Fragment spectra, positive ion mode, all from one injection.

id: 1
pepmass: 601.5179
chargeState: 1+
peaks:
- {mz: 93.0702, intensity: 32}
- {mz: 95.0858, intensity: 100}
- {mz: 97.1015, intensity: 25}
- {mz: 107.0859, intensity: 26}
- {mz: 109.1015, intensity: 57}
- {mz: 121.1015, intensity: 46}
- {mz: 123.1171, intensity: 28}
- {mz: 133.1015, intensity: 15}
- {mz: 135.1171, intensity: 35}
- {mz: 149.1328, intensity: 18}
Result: Ion C39H69O4+, likely [M+H-H2O]+ of C39H70O5; structure open. RT 69.5 min.
Fragment ions: 93.0702 C7H9+ | 95.0858 C7H11+ | 97.1015 C7H13+ | 107.0859 C8H11+ | 109.1015 C8H13+ | 121.1015 C9H13+ | 123.1171 C9H15+ | 133.1015 C10H13+ | 135.1171 C10H15+ | 149.1328 C11H17+

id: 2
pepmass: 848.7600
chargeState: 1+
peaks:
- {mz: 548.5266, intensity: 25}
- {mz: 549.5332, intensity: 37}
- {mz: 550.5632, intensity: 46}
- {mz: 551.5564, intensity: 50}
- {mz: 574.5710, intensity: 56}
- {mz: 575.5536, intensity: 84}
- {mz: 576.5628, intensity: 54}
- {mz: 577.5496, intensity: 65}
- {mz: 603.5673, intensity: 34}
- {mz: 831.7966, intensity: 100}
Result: Best ion formula, uncertain: C53H100NO6+. The selected precursor is its M+2 isotope peak. RT 69.5 min.

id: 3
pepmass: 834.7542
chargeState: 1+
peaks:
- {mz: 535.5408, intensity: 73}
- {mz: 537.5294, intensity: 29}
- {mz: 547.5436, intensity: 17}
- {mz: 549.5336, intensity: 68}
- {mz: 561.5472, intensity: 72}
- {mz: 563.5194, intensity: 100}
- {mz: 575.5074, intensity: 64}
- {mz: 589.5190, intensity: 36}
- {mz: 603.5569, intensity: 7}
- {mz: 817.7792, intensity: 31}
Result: The ion is C52H100NO6+. RT 69.6 min.

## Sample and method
Species: Mus musculus
MS platform: LTQ Orbitrap Velos
Sample: time: 2 days; method: lipidomics LC-MS/MS positive mode, LTQ Orbitrap Velos; material: lung
Title: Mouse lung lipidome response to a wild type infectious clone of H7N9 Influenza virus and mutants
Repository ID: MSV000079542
